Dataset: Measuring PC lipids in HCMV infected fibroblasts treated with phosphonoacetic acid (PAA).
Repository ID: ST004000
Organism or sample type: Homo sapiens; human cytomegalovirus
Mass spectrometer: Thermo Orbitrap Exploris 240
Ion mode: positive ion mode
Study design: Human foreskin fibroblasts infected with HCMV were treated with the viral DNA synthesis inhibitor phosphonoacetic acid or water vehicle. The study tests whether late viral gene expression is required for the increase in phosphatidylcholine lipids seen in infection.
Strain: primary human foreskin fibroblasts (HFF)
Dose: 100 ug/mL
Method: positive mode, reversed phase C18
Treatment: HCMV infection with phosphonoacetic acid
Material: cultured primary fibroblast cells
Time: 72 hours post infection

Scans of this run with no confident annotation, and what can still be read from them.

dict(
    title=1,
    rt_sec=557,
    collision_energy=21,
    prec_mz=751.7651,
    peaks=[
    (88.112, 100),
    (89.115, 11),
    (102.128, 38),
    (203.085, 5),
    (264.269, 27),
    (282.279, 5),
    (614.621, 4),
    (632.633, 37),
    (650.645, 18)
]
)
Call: Candidate ion formulas, none certain: C48H99N2O3+ (61% of fragment height). If right, neutral C48H98N2O3, [M+H]+. If C48H99N2O3+: fragments: 650.645 C42H84NO3+, 282.279 C18H36NO+, 264.269 C18H34N+, 102.128 C6H16N+, 88.112 C5H14N+.

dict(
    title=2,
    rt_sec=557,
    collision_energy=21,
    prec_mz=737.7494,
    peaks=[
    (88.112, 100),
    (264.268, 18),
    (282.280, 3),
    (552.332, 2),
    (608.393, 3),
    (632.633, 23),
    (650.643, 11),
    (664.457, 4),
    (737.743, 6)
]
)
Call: Candidate ion formulas, none certain: C47H97N2O3+ (46% of fragment height). If right, neutral C47H96N2O3, [M+H]+. If C47H97N2O3+: main product ions: 650.643 C42H84NO3+, 264.268 C18H34N+, 88.112 C5H14N+.

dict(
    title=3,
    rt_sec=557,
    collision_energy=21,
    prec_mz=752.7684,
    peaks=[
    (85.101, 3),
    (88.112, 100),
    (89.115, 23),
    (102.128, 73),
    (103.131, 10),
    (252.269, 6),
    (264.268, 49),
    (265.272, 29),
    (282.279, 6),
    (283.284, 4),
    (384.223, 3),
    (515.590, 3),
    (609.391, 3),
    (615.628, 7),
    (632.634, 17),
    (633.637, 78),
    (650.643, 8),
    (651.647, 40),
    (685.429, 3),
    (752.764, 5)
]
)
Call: Unknown.

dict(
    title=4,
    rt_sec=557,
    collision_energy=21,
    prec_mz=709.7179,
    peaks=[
    (87.026, 10),
    (87.975, 10),
    (101.000, 10),
    (264.268, 87, "C18H34N+"),
    (273.778, 11),
    (282.279, 14, "C18H36NO+"),
    (554.028, 12),
    (614.623, 17, "C42H80NO+ loss of C3H13NO2"),
    (632.634, 100, "C42H82NO2+ loss of C3H11NO"),
    (650.643, 47, "C42H84NO3+ loss of C3H9N")
]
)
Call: A weak lead: Cer 45:1;O2, C45H89NO3, [M+NH4]+.

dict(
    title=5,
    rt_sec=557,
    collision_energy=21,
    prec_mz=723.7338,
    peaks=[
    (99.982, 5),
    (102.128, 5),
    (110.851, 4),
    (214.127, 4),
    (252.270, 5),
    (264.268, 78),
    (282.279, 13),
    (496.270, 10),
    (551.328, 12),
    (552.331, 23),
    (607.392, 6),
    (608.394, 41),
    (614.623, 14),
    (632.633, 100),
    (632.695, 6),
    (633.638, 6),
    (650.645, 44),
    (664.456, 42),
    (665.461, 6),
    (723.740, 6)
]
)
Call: Best ion formula, uncertain: C46H95N2O3+.

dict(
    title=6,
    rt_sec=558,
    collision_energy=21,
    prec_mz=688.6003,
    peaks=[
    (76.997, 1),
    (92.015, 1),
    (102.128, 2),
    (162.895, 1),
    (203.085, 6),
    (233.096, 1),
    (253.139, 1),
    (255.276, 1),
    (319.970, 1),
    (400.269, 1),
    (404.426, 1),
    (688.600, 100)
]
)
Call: The ion is C42H83KNO3+. This ion alone may not settle the call.

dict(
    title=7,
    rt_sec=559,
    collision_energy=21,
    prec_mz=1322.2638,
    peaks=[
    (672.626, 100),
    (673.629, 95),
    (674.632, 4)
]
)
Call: Best ion formula, uncertain: C84H166N2NaO6+. Much of the strong signal is not assigned to this ion.

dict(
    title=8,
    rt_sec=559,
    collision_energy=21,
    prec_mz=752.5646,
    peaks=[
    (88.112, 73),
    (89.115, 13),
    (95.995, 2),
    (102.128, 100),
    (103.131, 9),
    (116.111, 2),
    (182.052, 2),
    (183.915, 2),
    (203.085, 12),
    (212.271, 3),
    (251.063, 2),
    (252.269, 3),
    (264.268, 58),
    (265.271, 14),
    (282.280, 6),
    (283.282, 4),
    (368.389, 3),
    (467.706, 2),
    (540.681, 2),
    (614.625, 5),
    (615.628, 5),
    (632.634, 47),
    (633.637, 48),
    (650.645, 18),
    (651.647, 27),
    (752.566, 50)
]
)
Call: No confident match or formula. The spectrum may be mixed.

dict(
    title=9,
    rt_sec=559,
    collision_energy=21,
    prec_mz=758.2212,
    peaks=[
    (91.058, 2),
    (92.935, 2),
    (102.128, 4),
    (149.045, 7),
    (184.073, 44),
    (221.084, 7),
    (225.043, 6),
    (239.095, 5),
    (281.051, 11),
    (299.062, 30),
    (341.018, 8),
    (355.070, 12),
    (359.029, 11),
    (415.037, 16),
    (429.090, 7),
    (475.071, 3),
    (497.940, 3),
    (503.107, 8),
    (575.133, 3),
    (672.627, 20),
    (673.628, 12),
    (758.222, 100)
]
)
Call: Unknown.

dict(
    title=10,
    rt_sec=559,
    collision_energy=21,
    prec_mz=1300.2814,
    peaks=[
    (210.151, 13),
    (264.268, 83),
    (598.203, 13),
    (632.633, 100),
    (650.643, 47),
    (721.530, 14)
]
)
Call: Best ion formula, uncertain: C84H167N2O6+. This ion alone may not settle the call. Much of the strong signal is not assigned to this ion.

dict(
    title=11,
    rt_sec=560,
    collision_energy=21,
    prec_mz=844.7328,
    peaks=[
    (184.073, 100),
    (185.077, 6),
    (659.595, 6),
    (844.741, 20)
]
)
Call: Lipid SM 44:1;O2 (C49H99N2O6P, [M+H]+); chains and positions are not fixed. The selected precursor is its M+1 isotope peak.

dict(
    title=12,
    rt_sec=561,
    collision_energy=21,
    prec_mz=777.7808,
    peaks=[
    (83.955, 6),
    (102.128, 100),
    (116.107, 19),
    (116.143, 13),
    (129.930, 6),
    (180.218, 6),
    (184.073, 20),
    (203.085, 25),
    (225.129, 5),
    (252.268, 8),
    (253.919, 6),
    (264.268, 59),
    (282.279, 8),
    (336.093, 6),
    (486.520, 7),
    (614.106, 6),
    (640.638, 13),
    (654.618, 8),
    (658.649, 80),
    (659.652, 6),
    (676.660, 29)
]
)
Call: No annotation.

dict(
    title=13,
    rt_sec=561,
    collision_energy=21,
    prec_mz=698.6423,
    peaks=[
    (74.096, 11, "C4H12N+"),
    (149.045, 1),
    (221.084, 1),
    (225.043, 1),
    (239.095, 1),
    (295.103, 1),
    (698.642, 100, "precursor")
]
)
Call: A weak lead: Cer 44:2;O2, C44H85NO3, [M+Na]+. This ion alone may not settle the call.

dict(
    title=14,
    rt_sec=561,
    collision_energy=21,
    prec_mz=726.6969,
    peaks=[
    (85.101, 5, "C6H13+"),
    (102.128, 100),
    (726.699, 7, "precursor")
]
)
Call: Best ion formula, uncertain: C45H92NO5+.

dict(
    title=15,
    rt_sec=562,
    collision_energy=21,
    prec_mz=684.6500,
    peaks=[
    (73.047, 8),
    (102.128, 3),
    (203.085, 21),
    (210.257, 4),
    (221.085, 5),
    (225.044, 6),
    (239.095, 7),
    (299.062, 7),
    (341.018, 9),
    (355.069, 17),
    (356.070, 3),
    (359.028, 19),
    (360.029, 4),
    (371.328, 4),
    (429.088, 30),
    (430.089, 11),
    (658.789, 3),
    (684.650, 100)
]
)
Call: Best ion formula, uncertain: C42H86NO5+. This scan alone may not settle the call.
